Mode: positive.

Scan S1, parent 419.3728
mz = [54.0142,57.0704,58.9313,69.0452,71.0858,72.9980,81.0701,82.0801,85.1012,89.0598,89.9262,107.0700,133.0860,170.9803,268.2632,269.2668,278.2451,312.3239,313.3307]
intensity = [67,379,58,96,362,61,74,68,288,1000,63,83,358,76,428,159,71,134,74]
annotation = ["","C4H9+","","","C5H11+","","C6H9+","","C6H13+","","","C4H11O3+","","","","","","",""]
Interpretation: Ion C24H51O5+, likely [M+H]+ of C24H50O5; structure open. Estimated probability 0.83. RT = 518 s.
Possible structures for C24H50O5 [M+H]+ (probability): 2-[2-[2-(2-hexadecoxyethoxy)ethoxy]ethoxy]ethanol, CCCCCCCCCCCCCCCCOCCOCCOCCOCCO: 0.46; 2-[2-(3-hexadecoxy-2-methoxypropoxy)ethoxy]ethanol, CCCCCCCCCCCCCCCCOCC(COCCOCCO)OC: 0.09; 1-[2-[2-[2-(2-octoxyethoxy)ethoxy]ethoxy]ethoxy]octane, CCCCCCCCOCCOCCOCCOCCOCCCCCCCC: 0.04; none of these: 0.41

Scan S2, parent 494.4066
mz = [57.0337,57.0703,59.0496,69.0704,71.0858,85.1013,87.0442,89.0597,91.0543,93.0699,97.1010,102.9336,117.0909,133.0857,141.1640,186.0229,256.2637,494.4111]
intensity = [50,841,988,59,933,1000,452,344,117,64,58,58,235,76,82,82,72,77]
annotation = ["C3H5O+","C4H9+","C3H7O+","C5H9+","C5H11+","C6H13+","C4H7O2+","","C7H7+","C7H9+","C7H13+","","C6H13O2+","","C10H21+","","C16H34NO+","precursor"]
Interpretation: Ion C26H56NO7+, likely [M+NH4]+ of C26H52O7; structure open. Estimated probability 0.80. RT = 519 s

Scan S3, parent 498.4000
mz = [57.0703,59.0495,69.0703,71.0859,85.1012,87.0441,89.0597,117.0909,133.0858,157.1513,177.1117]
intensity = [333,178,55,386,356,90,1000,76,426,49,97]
annotation = ["C4H9+","C3H7O+","C5H9+","C5H11+","C6H13+","C4H7O2+","C4H9O2+","C6H13O2+","C6H13O3+","","C8H17O4+"]
Interpretation: [M+NH4]+ of C25H52O8; a weak lead is CCCCCCCCCCCOCCOCCOCCOCCOCCOCCOCCO or something close to it. Likely class: Organooxygen compounds. Estimated probability 0.52. RT = 519 s.
Possible structures for C25H52O8 [M+NH4]+ (probability): CCCCCCCCCCOCC(C)OCCOCCOCCOCCOCCOCCO: 0.30; CCCCCCCCCCCOCCOCCOCCOCCOCCOCCOCCO: 0.12; none of these: 0.58

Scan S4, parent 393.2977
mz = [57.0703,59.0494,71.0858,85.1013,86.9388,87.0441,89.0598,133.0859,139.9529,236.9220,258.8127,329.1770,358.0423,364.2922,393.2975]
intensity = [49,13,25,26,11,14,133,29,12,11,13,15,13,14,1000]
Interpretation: Fragments with one fitting formula: 133.0859 C6H13O3+, 89.0598 C4H9O2+, 87.0441 C4H7O2+, 85.1013 C6H13+, 71.0858 C5H11+, 59.0494 C3H7O+, 57.0703 C4H9+. RT = 519 s

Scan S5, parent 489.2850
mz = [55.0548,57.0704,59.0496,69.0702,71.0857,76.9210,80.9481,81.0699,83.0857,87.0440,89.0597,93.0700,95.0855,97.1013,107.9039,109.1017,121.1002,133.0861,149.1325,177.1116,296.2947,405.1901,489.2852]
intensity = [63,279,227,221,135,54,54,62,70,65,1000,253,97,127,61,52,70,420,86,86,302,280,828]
annotation = ["C4H7+","C4H9+","C3H7O+","C5H9+","C5H11+","","","C6H9+","C6H11+","C4H7O2+","","C7H9+","C7H11+","C7H13+","","C8H13+","C9H13+","","C11H17+","","","C22H29O7+ (loss of C6H12)","precursor"]
Interpretation: Tentative composition C28H41O7+. Estimated probability 0.63. RT = 520 s

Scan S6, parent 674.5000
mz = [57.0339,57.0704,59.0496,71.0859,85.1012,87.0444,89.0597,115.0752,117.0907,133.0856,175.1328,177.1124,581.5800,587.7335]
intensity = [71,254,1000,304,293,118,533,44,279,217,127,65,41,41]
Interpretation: Fragments with one fitting formula: 133.0856 C6H13O3+, 117.0907 C6H13O2+, 89.0597 C4H9O2+, 87.0444 C4H7O2+, 85.1012 C6H13+, 71.0859 C5H11+, 59.0496 C3H7O+, 57.0704 C4H9+, 57.0339 C3H5O+. RT = 521 s

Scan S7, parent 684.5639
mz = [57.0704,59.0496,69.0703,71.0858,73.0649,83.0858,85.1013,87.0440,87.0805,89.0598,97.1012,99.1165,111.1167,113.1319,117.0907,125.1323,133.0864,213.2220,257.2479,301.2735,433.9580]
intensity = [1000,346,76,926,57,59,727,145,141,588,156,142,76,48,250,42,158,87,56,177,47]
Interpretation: Fragments with one fitting formula: 133.0864 C6H13O3+, 117.0907 C6H13O2+, 111.1167 C8H15+, 99.1165 C7H15+, 97.1012 C7H13+, 89.0598 C4H9O2+, 87.0805 C5H11O+, 87.0440 C4H7O2+, 85.1013 C6H13+, 83.0858 C6H11+, 73.0649 C4H9O+, 71.0858 C5H11+, 69.0703 C5H9+, 59.0496 C3H7O+, 57.0704 C4H9+. RT = 522 s

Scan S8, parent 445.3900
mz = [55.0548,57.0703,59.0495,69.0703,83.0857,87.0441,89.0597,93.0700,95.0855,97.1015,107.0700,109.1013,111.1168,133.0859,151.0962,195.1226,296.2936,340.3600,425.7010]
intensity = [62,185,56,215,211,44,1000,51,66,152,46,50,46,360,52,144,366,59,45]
annotation = ["C4H7+","C4H9+","C3H7O+","C5H9+","C6H11+","C4H7O2+","","C7H9+","C7H11+","C7H13+","C4H11O3+","C8H13+","C8H15+","","C6H15O4+","C8H19O5+","","",""]
Interpretation: [M+H]+ of C26H52O5; a weak lead is 2-[2-[2-(2-octadec-9-enoxyethoxy)ethoxy]ethoxy]ethanol, CCCCCCCCC=CCCCCCCCCOCCOCCOCCOCCO or something close to it. Likely class: Organooxygen compounds. Estimated probability 0.56. RT = 522 s.
Possible structures for C26H52O5 [M+H]+ (probability): 2-[2-[2-(2-octadec-9-enoxyethoxy)ethoxy]ethoxy]ethanol, CCCCCCCCC=CCCCCCCCCOCCOCCOCCOCCO: 0.56; none of these: 0.44

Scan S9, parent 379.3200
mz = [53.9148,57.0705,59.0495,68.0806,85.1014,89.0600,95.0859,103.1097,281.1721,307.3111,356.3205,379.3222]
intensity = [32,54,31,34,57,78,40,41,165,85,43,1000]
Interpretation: Fragments with one fitting formula: 95.0859 C7H11+, 89.0600 C4H9O2+, 85.1014 C6H13+, 59.0495 C3H7O+. RT = 525 s

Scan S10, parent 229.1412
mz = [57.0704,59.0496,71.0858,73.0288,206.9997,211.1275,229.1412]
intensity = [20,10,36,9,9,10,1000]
annotation = ["C4H9+","C3H7O+","C5H11+","C3H5O2+","","","precursor"]
Interpretation: Tentative composition C10H22NaO4+. This spectrum alone may not be enough to confirm it. Estimated probability 0.60. RT = 526 s

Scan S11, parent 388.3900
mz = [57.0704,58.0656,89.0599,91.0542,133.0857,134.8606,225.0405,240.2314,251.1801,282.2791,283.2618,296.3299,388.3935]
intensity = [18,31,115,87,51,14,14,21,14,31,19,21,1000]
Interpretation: Fragments with one fitting formula: 133.0857 C6H13O3+, 91.0542 C7H7+, 89.0599 C4H9O2+, 58.0656 C3H8N+, 57.0704 C4H9+. RT = 528 s

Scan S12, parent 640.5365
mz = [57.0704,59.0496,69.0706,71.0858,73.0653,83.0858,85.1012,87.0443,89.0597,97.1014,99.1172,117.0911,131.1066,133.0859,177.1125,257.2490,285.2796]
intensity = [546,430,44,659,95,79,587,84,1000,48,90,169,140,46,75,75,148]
annotation = ["C4H9+","C3H7O+","C5H9+","C5H11+","C4H9O+","C6H11+","C6H13+","C4H7O2+","","C7H13+","C7H15+","C6H13O2+","C7H15O2+","","","","C18H37O2+"]
Interpretation: Ion C34H74NO9+, likely [M+NH4]+ of C34H70O9; structure open. Likely class: Organooxygen compounds. Estimated probability 0.91. RT = 529 s.
Possible structures for C34H70O9 [M+NH4]+ (probability): CCCCCCCCCCCCOCC(C)OCC(C)OCC(C)OCC(C)OCC(C)OCC(C)OCCOCCO: 0.24; CCCCCCCCCCCCCOCC(C)OCC(C)OCC(C)OCC(C)OCC(C)OCCOCCOCCO: 0.04; none of these: 0.72

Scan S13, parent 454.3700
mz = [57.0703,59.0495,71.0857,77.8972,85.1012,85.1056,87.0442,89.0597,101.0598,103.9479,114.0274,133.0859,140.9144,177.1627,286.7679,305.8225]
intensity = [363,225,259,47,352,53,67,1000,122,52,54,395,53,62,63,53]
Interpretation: Fragments with one fitting formula: 133.0859 C6H13O3+, 101.0598 C5H9O2+, 89.0597 C4H9O2+, 87.0442 C4H7O2+, 85.1012 C6H13+, 71.0857 C5H11+, 59.0495 C3H7O+, 57.0703 C4H9+. RT = 531 s

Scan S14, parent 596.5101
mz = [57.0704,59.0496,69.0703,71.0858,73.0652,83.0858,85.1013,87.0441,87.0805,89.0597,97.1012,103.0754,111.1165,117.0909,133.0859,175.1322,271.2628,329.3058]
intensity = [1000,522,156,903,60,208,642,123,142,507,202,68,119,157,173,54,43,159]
annotation = ["C4H9+","C3H7O+","C5H9+","C5H11+","C4H9O+","C6H11+","C6H13+","C4H7O2+","C5H11O+","","C7H13+","C5H11O2+","C8H15+","C6H13O2+","","C9H19O3+","C17H35O2+",""]
Interpretation: Ion C32H70NO8+, likely [M+NH4]+ of C32H66O8; structure open. Estimated probability 0.81. RT = 533 s.
Possible structures for C32H66O8 [M+NH4]+ (probability): CCCCCCCCCCCCCCCCCCOCCOCCOCCOCCOCCOCCOCCO: 0.49; none of these: 0.51

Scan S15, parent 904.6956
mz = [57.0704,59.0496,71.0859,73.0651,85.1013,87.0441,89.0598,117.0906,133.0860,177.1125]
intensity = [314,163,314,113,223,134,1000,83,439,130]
annotation = ["C4H9+","C3H7O+","C5H11+","C4H9O+","C6H13+","C4H7O2+","C4H9O2+","C6H13O2+","C6H13O3+","C8H17O4+"]
Interpretation: [M+NH4]+ of C46H94O15; a weak lead is CCCCCCCCCCCCCCCCCCOCCOCCOCCOCCOCCOCCOCCOCCOCCOCCOCCOCCOCCOCCO or something close to it. Estimated probability 0.63. RT = 539 s.
Possible structures for C46H94O15 [M+NH4]+ (probability): CCCCCCCCCCCCCCCCCCOCCOCCOCCOCCOCCOCCOCCOCCOCCOCCOCCOCCOCCOCCO: 0.63; none of these: 0.37

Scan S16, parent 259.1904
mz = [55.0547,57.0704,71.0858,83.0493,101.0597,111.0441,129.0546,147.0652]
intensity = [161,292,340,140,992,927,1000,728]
annotation = ["C4H7+","C4H9+","C5H11+","C5H7O+","C5H9O2+","C6H7O2+","C6H9O3+","C6H11O4+"]
Interpretation: Likely Mono(2-ethylhexyl) adipate, CCCCC(CC)COC(=O)CCCCC(=O)O or a close isomer (C14H26O4, [M+H]+). Estimated probability 0.83. RT = 539 s.
Possible structures for C14H26O4 [M+H]+ (probability): Mono(2-ethylhexyl) adipate, CCCCC(CC)COC(=O)CCCCC(=O)O: 0.40; Diisobutyl adipate, CC(C)COC(=O)CCCCC(=O)OCC(C)C: 0.04; none of these: 0.56

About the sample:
Mass spectrometer: Q Exactive
Preparation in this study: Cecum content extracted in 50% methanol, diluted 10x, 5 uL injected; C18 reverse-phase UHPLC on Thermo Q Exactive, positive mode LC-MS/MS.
Run type: standard
Method: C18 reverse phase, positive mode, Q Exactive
Material: standard mix
Dataset: CMI - SEED - Cecum Metabolomics
MassIVE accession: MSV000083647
